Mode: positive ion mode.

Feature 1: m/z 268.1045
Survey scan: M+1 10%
TOP: 136.0619 [C5H6N5+ protonated adenine] | HIGH: 268.1043 [precursor]
ID: Likely Adenosine, Nc1ncnc2c1ncn2C1OC(CO)C(O)C1O (C10H13N5O4, [M+H]+). A better scan would help confirm this. Confidence 0.73. Elutes at 4.7 min. CE 30.
Structure candidates for C10H13N5O4 [M+H]+, most likely first: Adenosine, Nc1ncnc2c1ncn2C1OC(CO)C(O)C1O (0.73); none of these (0.27)

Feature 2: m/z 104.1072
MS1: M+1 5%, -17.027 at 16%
TOP: 104.1072 [precursor] | HIGH: 60.0811 [C3H10N+ protonated trimethylamine], 62.9293 | LOW: 58.0655 [C3H8N+ dimethyliminium]
ID: Likely Choline, C[N+](C)(C)CCO (C5H14NO, [M]+). Likely class: Organonitrogen compounds. Confidence 0.81. Elutes at 4.6 min. CE 30.
Structure candidates for C5H14NO [M]+, most likely first: Choline, C[N+](C)(C)CCO (0.81); none of these (0.19)

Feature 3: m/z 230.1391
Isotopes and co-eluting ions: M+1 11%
TOP: 100.1122 [C6H14N+], 184.1334 [C10H18NO2+ (loss of CH2O2)], 230.1391 [precursor] | HIGH: 85.0285 [C4H5O2+], 102.0551 [C4H8NO2+] | MID: 83.0855 [C6H11+] | LOW: 131.0342, 148.0608
ID: [M+H]+ of C11H19NO4; best candidate, uncertain: 2-(cyclohexylamino)pentanedioic acid, O=C(O)CCC(NC1CCCCC1)C(=O)O. Confidence 0.61. Elutes at 4.6 min. CE 30.
Structure candidates for C11H19NO4 [M+H]+, most likely first: 2-(cyclohexylamino)pentanedioic acid, O=C(O)CCC(NC1CCCCC1)C(=O)O (0.61); none of these (0.39)

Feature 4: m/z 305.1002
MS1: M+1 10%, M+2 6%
TOP: 305.1000 [precursor] | MID: 81.0701 [C6H9+], 93.0702 [C7H9+], 95.0856 [C7H11+], 121.1010 [C9H13+], 214.8824, 214.9065 | LOW: 69.0697 [C5H9+], 107.0857 [C8H11+], 123.1169 [C9H15+], 125.0965 [C8H13O+], 139.1107, 149.1329 [C11H17+], 150.9974, 164.0707, 167.1070 [C10H15O2+], 244.0700 [C12H13NaO4+•], 291.8327
ID: Likely formula C14H18O6 ([M+Na]+, ion C14H18NaO6+). A better scan would help confirm this. Confidence 0.72. Elutes at 4.6 min. CE 30.

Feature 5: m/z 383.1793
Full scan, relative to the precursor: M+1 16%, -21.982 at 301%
TOP: 383.1790 [precursor] | HIGH: 205.1315 [C10H18N2NaO+] | MID: 201.0366 [C6H10NaO6+] | LOW: 114.0372, 120.0785 [C6H11NNa+], 176.1053 [C9H15NNaO+], 177.1124 [C8H17O4+], 178.0357 [C5H8NO6+], 185.0431, 203.0533 [C6H12NaO6+], 203.1153 [C10H16N2NaO+], 206.0477, 207.0652, 209.1026 [C8H17O6+], 221.0787 [C10H14NaO4+]
ID: Likely formula C16H28N2O7 ([M+Na]+, ion C16H28N2NaO7+). Another ion of the same compound would help confirm this. Confidence 0.89. Elutes at 4.6 min. CE 30.

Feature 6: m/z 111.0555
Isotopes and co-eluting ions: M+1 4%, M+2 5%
TOP: 111.0555 [precursor] | HIGH: 82.0527, 83.0605 [C4H7N2+ (loss of CO)] | MID: 70.0653, 96.0684 | LOW: 68.0497 [C4H6N+ (loss of HNCO)], 69.0451, 84.0811
ID: Likely Imidazole-4-acetaldehyde, O=CCc1c[nH]cn1 (C5H6N2O, [M+H]+). Likely class: Azoles. Confidence 0.72. Elutes at 4.5 min. CE 30.
Structure candidates for C5H6N2O [M+H]+, most likely first: Imidazole-4-acetaldehyde, O=CCc1c[nH]cn1 (0.72); none of these (0.28)

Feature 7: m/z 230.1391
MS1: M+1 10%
TOP: 100.1122 [C6H14N+], 184.1335 [C10H18NO2+ (loss of CH2O2)], 230.1391 [precursor] | HIGH: 85.0286 [C4H5O2+], 102.0551 [C4H8NO2+] | MID: 83.0857 [C6H11+]
ID: [M+H]+ of C11H19NO4; best candidate, uncertain: 2-(cyclohexylamino)pentanedioic acid, O=C(O)CCC(NC1CCCCC1)C(=O)O. Confidence 0.61. Elutes at 4.6 min. CE 30.
Structure candidates for C11H19NO4 [M+H]+, most likely first: 2-(cyclohexylamino)pentanedioic acid, O=C(O)CCC(NC1CCCCC1)C(=O)O (0.61); none of these (0.39)

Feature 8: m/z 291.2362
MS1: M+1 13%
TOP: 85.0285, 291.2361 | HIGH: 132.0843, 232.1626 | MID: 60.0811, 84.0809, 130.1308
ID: Losses from the precursor: C3H9N to 232.1626. By mass alone: 85.0285 C4H5O2+, 60.0811 C3H10N+. Formula: undetermined. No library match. Elutes at 4.5 min. CE 30.

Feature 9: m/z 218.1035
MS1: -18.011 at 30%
TOP: 138.1279 [C9H16N+ (loss of CH4S2)] | HIGH: 93.0700 [C7H9+], 121.1014 [C9H13+ (loss of CH7NS2)], 218.1035 [precursor] | MID: 55.0546 [C4H7+], 58.0656 [C3H8N+], 67.0545 [C5H7+], 69.0701 [C5H9+], 70.0654 [C4H8N+], 79.0544 [C6H7+], 81.0700 [C6H9+], 82.0652 [C5H8N+], 84.0810 [C5H10N+], 95.0857 [C7H11+], 96.0809 [C6H10N+], 170.0999 [C9H16NS+ (loss of CH4S)] | LOW: 72.0810, 80.9829
ID: Likely formula C10H19NS2 ([M+H]+, ion C10H20NS2+). Confidence 0.86. Elutes at 4.8 min. CE 30.

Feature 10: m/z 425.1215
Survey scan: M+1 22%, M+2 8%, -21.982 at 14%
TOP: 425.1199 [precursor] | HIGH: 263.0682 [C15H12NaO3+] | MID: 214.8677, 367.1389 | LOW: 184.0733, 214.8487, 263.0395
ID: Ion formula probably C21H22NaO8+. A better scan would help confirm this. Confidence 0.72. Elutes at 4.7 min. CE 30.

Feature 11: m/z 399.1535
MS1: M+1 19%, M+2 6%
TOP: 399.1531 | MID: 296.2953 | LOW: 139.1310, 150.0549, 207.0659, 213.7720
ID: Composition C16H28KN2O7+; not identified further. Another ion of the same compound would help confirm this. Elutes at 4.7 min. CE 30.

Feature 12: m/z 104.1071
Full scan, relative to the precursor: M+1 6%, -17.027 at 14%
TOP: 104.1071 [precursor] | HIGH: 60.0811 [C3H10N+ protonated trimethylamine], 62.9293 | LOW: 58.0655 [C3H8N+ dimethyliminium]
ID: Likely Choline, C[N+](C)(C)CCO (C5H14NO, [M]+). Likely class: Organonitrogen compounds. Confidence 0.81. Elutes at 4.5 min. CE 30.
Structure candidates for C5H14NO [M]+, most likely first: Choline, C[N+](C)(C)CCO (0.81); none of these (0.19)

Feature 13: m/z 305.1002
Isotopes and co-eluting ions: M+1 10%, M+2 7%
TOP: 305.0999 [precursor] | MID: 81.0701 [C6H9+], 93.0699 [C7H9+], 214.8858 | LOW: 95.0857 [C7H11+], 107.0856 [C8H11+], 109.1013 [C8H13+], 123.1164 [C9H15+], 143.0699 [C7H11O3+], 143.1065 [C8H15O2+]
ID: Likely formula C14H18O6 ([M+Na]+, ion C14H18NaO6+). A better scan would help confirm this. Confidence 0.72. Elutes at 4.6 min. CE 30.

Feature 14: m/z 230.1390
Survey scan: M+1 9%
TOP: 100.1122 [C6H14N+], 184.1335 [C10H18NO2+ (loss of CH2O2)], 230.1392 [precursor] | HIGH: 102.0551 [C4H8NO2+] | MID: 83.0857 [C6H11+], 85.0285 [C4H5O2+] | LOW: 148.0608
ID: [M+H]+ of C11H19NO4; best candidate, uncertain: 2-(cyclohexylamino)pentanedioic acid, O=C(O)CCC(NC1CCCCC1)C(=O)O. Confidence 0.61. Elutes at 4.8 min. CE 30.
Structure candidates for C11H19NO4 [M+H]+, most likely first: 2-(cyclohexylamino)pentanedioic acid, O=C(O)CCC(NC1CCCCC1)C(=O)O (0.61); none of these (0.39)

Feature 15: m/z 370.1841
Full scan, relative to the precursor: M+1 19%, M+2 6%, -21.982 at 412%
TOP: 370.1839 [precursor] | LOW: 166.0867 [C9H12NO2+], 194.0812 [C10H12NO3+], 208.1298, 282.0977, 310.0923, 342.1186
ID: Likely formula C16H29NO7 ([M+Na]+, ion C16H29NNaO7+). Likely class: Fatty Acyls. Another ion of the same compound would help confirm this. Confidence 0.85. Elutes at 4.6 min. CE 30.

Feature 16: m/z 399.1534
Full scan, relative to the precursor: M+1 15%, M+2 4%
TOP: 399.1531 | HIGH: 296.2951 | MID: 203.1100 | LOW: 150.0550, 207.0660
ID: Composition C16H28KN2O7+; not identified further. Another ion of the same compound would help confirm this. Elutes at 4.5 min. CE 30.

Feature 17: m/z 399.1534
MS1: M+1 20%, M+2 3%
TOP: 399.1532 [precursor] | LOW: 150.0556 [C8H8NO2+], 175.0395 [C10H7O3+], 203.1120, 207.0658 [C11H11O4+], 296.2938, 381.1914
ID: Likely formula C16H28N2O7 ([M+K]+, ion C16H28KN2O7+). Another ion of the same compound would help confirm this. Confidence 0.89. Elutes at 4.6 min. CE 30.

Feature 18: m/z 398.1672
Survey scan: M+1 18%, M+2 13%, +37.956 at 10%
TOP: 93.0701 [C7H9+], 138.1279 [C9H16N+], 236.1142 [C10H22NOS2+] | HIGH: 69.0700 [C5H9+], 79.0543 [C6H7+], 82.0653 [C5H8N+], 85.0285 [C4H5O2+], 96.0809 [C6H10N+], 121.1013 [C9H13+] | MID: 55.0546 [C4H7+], 67.0543 [C5H7+], 81.0700 [C6H9+], 95.0857 [C7H11+], 97.0286 [C5H5O2+], 127.0392 [C6H7O3+], 145.0495 [C6H9O4+], 155.0891 [C9H15S+], 170.1000 [C9H16NS+]
ID: Tentatively 8-methylthiooctylglucosinolate, CSCCCCCCCCC(=NO)SC1OC(CO)C(O)C(O)C1O or a related isomer (C16H31NO6S2, [M+H]+). Likely class: Organooxygen compounds. Confidence 0.63. Elutes at 4.7 min. CE 30.
Structure candidates for C16H31NO6S2 [M+H]+, most likely first: 8-methylthiooctylglucosinolate, CSCCCCCCCCC(=NO)SC1OC(CO)C(O)C(O)C1O (0.32); none of these (0.68)

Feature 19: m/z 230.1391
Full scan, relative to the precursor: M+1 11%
TOP: 100.1122 [C6H14N+], 184.1334 [C10H18NO2+ (loss of CH2O2)], 230.1392 [precursor] | HIGH: 102.0551 [C4H8NO2+] | MID: 83.0855 [C6H11+], 85.0285 [C4H5O2+] | LOW: 131.0339
ID: [M+H]+ of C11H19NO4; best candidate, uncertain: 2-(cyclohexylamino)pentanedioic acid, O=C(O)CCC(NC1CCCCC1)C(=O)O. Confidence 0.61. Elutes at 4.7 min. CE 30.
Structure candidates for C11H19NO4 [M+H]+, most likely first: 2-(cyclohexylamino)pentanedioic acid, O=C(O)CCC(NC1CCCCC1)C(=O)O (0.61); none of these (0.39)

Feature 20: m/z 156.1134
TOP: 111.0918 [C6H11N2+ (loss of CH3NO)] | HIGH: 156.1137 [precursor] | MID: 84.0809 [C5H10N+ (loss of C2H4N2O)], 110.0716 [C5H8N3+ (loss of C2H6O)], 112.0759 [C6H10NO+ (loss of CH4N2)] | LOW: 83.0858
ID: Likely formula C7H13N3O ([M+H]+, ion C7H14N3O+). Likely class: Carboxylic acids and derivatives. Confidence 0.72. Elutes at 4.7 min. CE 30.

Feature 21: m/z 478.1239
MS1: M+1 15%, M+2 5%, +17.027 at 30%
TOP: 117.0851 | HIGH: 93.0698 [C7H9+], 117.0706 [C9H9+], 118.0891, 138.1280 [C9H16N+], 236.1139 | MID: 69.0700 [C5H9+], 85.0284 [C4H5O2+], 96.0808 [C6H10N+], 121.1011 [C9H13+], 127.0396 [C6H7O3+] | LOW: 79.0543, 82.0653, 91.0543, 145.0500, 200.1458
ID: Composition C16H32NO9S3+; not identified further. Likely class: Organooxygen compounds. Confidence 0.95. Elutes at 4.8 min. CE 30.

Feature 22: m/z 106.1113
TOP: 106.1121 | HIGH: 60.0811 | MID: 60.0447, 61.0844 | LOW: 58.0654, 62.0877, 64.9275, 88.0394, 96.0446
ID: By mass alone: 60.0811 C3H10N+. Formula: undetermined. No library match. The spectrum may be mixed. Elutes at 4.8 min. CE 30.

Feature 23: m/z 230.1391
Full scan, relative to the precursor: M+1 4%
TOP: 100.1122 [C6H14N+], 184.1334 [C10H18NO2+ (loss of CH2O2)], 230.1392 [precursor] | HIGH: 102.0551 [C4H8NO2+] | MID: 85.0285 [C4H5O2+] | LOW: 83.0854, 148.0605
ID: [M+H]+ of C11H19NO4; best candidate, uncertain: 2-(cyclohexylamino)pentanedioic acid, O=C(O)CCC(NC1CCCCC1)C(=O)O. Confidence 0.61. Elutes at 4.8 min. CE 30.
Structure candidates for C11H19NO4 [M+H]+, most likely first: 2-(cyclohexylamino)pentanedioic acid, O=C(O)CCC(NC1CCCCC1)C(=O)O (0.61); none of these (0.39)

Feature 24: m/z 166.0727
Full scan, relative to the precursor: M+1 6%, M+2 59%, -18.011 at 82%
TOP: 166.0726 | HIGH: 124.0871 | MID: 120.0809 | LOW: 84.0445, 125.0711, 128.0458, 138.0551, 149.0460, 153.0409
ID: Ion formula probably C6H8N5O+. Elutes at 4.5 min. CE 30.

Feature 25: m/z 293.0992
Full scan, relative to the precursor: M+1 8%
TOP: 116.0708 [C5H10NO2+] | HIGH: 70.0653 [C4H8N+], 114.0374 [C5H8NS+], 229.1008 [C10H17N2O2S+ (loss of CH4OS)] | MID: 178.0357 [C6H12NOS2+], 293.0989 [precursor]
ID: Likely formula C11H20N2O3S2 ([M+H]+, ion C11H21N2O3S2+). Likely class: Carboxylic acids and derivatives. Confidence 0.86. Elutes at 4.8 min. CE 30.

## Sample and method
Organism or sample type: Arabidopsis thaliana
Mass spectrometer: Thermo Q Exactive HF hybrid Orbitrap
Method: HILIC amide, positive mode
Material: plant tissue
Data set: Arabidopsis Nit1 knockout metabolomics
